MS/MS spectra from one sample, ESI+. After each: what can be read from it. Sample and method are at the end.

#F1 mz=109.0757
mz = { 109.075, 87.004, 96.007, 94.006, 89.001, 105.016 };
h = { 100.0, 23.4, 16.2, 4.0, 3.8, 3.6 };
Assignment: Best ion formula, uncertain: C6H9N2+. This scan alone may not settle the call. Retention 1.5 min.

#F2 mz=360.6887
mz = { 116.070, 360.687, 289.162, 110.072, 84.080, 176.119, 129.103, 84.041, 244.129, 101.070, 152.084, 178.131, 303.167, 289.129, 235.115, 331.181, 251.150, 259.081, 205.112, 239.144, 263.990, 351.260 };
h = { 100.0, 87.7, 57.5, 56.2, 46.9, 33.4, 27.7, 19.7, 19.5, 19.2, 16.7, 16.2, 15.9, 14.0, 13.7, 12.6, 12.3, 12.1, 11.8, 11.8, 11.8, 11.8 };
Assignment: By mass alone: 116.070 C5H10NO2+, 101.070 C4H9N2O+, 84.080 C5H10N+. Often a marker: 84.080 (lysine or pipecolate immonium); isomers are possible. Retention 1.6 min.

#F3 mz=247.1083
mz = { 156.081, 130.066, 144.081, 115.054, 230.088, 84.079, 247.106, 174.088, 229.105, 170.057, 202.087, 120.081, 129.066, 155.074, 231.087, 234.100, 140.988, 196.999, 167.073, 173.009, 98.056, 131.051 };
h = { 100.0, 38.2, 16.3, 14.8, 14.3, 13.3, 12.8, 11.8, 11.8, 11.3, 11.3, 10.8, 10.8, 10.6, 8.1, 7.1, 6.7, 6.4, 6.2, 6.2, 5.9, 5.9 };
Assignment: Best ion formula, uncertain: C13H15N2O3+. Retention 1.5 min.
Annotated peaks: 84.079 C5H10N+; 115.054 C9H7+; 120.081 C8H10N+; 129.066 C5H9N2O2+; 130.066 C9H8N+; 144.081 C10H10N+; 156.081 C11H10N+ loss of C2H5NO3; 202.087 C12H12NO2+ loss of CH3NO; 247.106 C13H15N2O3+ (precursor)
Chance of each structure for C13H14N2O3 [M+H]+: O=C(O)C1Cc2c([nH]c3ccccc23)C(CO)N1 19%; Hyrtioreticulin C, CC1NC(C(=O)O)Cc2c[nH]c3ccc(O)c1c23 6%; NC1CCc2cccc3c2N(C1=O)C(C(=O)O)C3 4%; none of these 71%

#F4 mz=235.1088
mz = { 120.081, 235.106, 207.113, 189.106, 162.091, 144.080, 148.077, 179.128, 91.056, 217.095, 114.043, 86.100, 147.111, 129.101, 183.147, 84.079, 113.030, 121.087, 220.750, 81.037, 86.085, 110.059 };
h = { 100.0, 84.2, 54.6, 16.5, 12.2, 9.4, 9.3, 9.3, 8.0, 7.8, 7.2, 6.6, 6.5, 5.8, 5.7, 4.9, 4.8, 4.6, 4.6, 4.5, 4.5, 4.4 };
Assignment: Likely CYCLO(-PHE-SER), O=C1NC(Cc2ccccc2)C(=O)NC1CO or a close isomer (C12H14N2O3, [M+H]+). Class: Carboxylic acids and derivatives. Retention 1.4 min.
Annotated peaks: 84.079 C5H10N+; 110.059 C6H8NO+; 120.081 C8H10N+; 144.080 C10H10N+ loss of C2H5NO3; 148.077 C9H10NO+ loss of C3H5NO2; 162.091 C10H12NO+ loss of C2H3NO2; 207.113 C11H15N2O2+ loss of CO; 217.095 C12H13N2O2+ loss of H2O; 235.106 C12H15N2O3+ (precursor)
Chance of each structure for C12H14N2O3 [M+H]+: CYCLO(-PHE-SER), O=C1NC(Cc2ccccc2)C(=O)NC1CO 70%; none of these 30%

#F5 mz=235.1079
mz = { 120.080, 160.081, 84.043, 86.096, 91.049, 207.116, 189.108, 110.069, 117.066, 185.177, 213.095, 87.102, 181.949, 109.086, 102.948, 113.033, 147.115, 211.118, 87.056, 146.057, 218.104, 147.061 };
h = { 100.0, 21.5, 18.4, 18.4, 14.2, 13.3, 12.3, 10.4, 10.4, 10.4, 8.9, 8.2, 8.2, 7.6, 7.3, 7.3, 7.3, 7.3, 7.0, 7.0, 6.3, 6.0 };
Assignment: Ion C12H15N2O3+, likely [M+H]+ of C12H14N2O3; structure open. Retention 1.5 min.
Annotated peaks: 84.043 C4H6NO+; 87.056 C3H7N2O+; 91.049 C2H7N2O2+; 113.033 C4H5N2O2+; 117.066 C4H9N2O2+; 120.080 C8H10N+; 147.115 C11H15+ loss of CN2O3

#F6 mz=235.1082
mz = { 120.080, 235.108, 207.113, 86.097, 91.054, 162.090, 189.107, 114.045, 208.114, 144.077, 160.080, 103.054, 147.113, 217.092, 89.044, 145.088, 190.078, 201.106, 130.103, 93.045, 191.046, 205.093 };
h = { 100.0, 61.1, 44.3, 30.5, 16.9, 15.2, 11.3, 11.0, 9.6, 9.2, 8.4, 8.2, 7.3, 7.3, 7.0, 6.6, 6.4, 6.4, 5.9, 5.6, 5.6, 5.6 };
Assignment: Tentatively CYCLO(-PHE-SER), O=C1NC(Cc2ccccc2)C(=O)NC1CO or a related isomer (C12H14N2O3, [M+H]+). Class: Carboxylic acids and derivatives. Retention 1.4 min.
Annotated peaks: 91.054 C7H7+; 93.045 C5H5N2+; 103.054 C8H7+; 120.080 C8H10N+; 162.090 C10H12NO+ loss of C2H3NO2; 191.046 C9H7N2O3+ loss of C3H8; 207.113 C11H15N2O2+ loss of CO; 235.108 C12H15N2O3+ (precursor)
Chance of each structure for C12H14N2O3 [M+H]+: CYCLO(-PHE-SER), O=C1NC(Cc2ccccc2)C(=O)NC1CO 70%; none of these 30%

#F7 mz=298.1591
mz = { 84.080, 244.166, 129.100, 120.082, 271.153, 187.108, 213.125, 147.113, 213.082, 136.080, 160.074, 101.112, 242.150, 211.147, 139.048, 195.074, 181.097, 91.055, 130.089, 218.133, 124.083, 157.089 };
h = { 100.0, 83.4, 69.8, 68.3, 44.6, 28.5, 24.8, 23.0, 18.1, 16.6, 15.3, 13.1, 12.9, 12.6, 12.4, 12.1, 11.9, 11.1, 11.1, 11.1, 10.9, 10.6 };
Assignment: By mass alone: 91.055 C7H7+, 84.080 C5H10N+. Often a marker: 84.080 (lysine or pipecolate immonium); isomers are possible. Retention 1.4 min.

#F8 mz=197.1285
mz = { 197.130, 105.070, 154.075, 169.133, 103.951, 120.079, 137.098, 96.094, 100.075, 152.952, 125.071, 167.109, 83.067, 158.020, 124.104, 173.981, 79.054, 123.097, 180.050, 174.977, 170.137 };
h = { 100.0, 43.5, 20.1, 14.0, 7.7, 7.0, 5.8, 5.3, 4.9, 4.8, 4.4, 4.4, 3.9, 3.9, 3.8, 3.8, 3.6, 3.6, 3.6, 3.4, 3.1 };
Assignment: Precursor loses CO to 169.133. Ranked ion formulas (unconfirmed): C10H17N2O2+ (score 0.28, explains 46%). Retention 1.6 min.

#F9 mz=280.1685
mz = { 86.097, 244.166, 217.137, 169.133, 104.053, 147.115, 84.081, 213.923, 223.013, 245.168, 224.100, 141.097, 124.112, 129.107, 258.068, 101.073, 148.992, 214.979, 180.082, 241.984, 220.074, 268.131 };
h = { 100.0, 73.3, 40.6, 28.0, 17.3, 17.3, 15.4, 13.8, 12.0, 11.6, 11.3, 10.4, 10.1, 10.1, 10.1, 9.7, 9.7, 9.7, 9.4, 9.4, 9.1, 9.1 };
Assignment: By mass alone: 124.112 C8H14N+, 86.097 C5H12N+, 84.081 C5H10N+. Often a marker: 86.097 (leucine or isoleucine immonium), 84.081 (lysine or pipecolate immonium); isomers are possible. Ranked ion formulas (unconfirmed): C11H26N3O3S+ (score 0.48, explains 56%). Retention 1.4 min.

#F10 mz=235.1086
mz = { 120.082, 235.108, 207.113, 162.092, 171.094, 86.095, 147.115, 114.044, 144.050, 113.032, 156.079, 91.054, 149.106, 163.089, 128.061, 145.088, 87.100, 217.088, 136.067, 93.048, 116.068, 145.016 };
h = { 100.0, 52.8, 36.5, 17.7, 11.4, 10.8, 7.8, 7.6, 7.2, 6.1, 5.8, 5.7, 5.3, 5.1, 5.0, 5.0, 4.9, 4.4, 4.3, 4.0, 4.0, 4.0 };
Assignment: Best ion formula, uncertain: C12H15N2O3+. Retention 1.4 min.
Annotated peaks: 91.054 C7H7+; 120.082 C8H10N+; 149.106 C9H13N2+ loss of C3H2O3; 156.079 C11H10N+ loss of CH5NO3; 162.092 C10H12NO+ loss of C2H3NO2; 207.113 C11H15N2O2+ loss of CO; 235.108 C12H15N2O3+ (precursor)

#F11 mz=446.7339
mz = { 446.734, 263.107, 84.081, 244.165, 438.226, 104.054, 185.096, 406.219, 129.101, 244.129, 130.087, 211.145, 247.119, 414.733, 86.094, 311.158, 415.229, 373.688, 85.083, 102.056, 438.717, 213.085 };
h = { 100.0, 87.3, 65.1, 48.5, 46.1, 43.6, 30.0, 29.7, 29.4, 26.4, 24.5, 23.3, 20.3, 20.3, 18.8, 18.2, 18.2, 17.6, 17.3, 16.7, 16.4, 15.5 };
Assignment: By mass alone: 102.056 C4H8NO2+, 84.081 C5H10N+. Often a marker: 84.081 (lysine or pipecolate immonium); isomers are possible. Retention 1.4 min.

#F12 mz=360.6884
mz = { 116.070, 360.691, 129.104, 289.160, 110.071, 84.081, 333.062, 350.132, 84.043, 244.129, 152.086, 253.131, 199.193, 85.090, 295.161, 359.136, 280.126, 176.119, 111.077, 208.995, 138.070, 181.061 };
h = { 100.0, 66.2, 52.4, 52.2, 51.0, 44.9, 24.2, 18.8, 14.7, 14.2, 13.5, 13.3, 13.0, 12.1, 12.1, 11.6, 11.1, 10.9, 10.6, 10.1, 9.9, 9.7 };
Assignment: By mass alone: 129.104 C6H13N2O+, 116.070 C5H10NO2+, 84.081 C5H10N+. Often a marker: 84.081 (lysine or pipecolate immonium); isomers are possible. Retention 1.6 min.

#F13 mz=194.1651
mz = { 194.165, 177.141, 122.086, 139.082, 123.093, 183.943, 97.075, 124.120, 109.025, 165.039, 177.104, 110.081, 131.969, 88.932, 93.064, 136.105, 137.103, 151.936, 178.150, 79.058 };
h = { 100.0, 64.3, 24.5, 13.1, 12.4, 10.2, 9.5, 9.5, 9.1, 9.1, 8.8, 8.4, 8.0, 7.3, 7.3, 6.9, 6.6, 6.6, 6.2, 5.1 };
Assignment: Composition C11H20N3+; not identified further. This scan alone may not settle the call. Retention 1.6 min.

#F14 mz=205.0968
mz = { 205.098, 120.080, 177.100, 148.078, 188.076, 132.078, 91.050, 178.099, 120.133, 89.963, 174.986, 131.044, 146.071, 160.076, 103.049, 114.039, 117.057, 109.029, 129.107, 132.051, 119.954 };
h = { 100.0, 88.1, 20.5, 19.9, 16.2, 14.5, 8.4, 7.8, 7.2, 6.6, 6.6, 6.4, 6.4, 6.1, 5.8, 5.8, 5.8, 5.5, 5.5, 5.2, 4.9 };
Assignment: Ion C11H13N2O2+, likely [M+H]+ of C11H12N2O2; structure open. This scan alone may not settle the call. Retention 1.5 min.
Annotated peaks: 91.050 C2H7N2O2+; 103.049 C3H7N2O2+; 109.029 C6H5O2+ loss of C5H8N2; 120.080 C8H10N+ loss of C3H3NO2; 160.076 C10H10NO+ loss of CH3NO; 177.100 C10H13N2O+ loss of CO; 205.098 C11H13N2O2+ (precursor)
Chance of each structure for C11H12N2O2 [M+H]+: O=C1CNC(=O)C(Cc2ccccc2)N1 38%; 5-benzyl-1,3-diazinane-4,6-dione, O=C1NCNC(=O)C1Cc1ccccc1 3%; none of these 59%

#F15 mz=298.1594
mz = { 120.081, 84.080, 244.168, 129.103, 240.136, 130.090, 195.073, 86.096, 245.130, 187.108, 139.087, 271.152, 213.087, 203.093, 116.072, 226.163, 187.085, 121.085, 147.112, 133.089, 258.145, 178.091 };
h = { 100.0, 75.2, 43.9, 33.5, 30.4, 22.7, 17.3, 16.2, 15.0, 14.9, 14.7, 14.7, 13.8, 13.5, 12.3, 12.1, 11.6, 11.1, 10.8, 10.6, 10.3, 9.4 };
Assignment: By mass alone: 129.103 C6H13N2O+, 120.081 C8H10N+, 116.072 C5H10NO2+, 86.096 C5H12N+, 84.080 C5H10N+. Often a marker: 120.081 (phenylalanine immonium), 86.096 (leucine or isoleucine immonium), 84.080 (lysine or pipecolate immonium); isomers are possible. Retention 1.4 min.

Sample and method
Study organism: Escherichia coli
Mass spectrometer: maXis 4G
Material: culture supernatant
Extract: solid-phase extraction, methanol eluate
Medium: tryptic soy broth
Project: AMG Bloom Attack
Tags: bacteria, cultures, bloom
Repository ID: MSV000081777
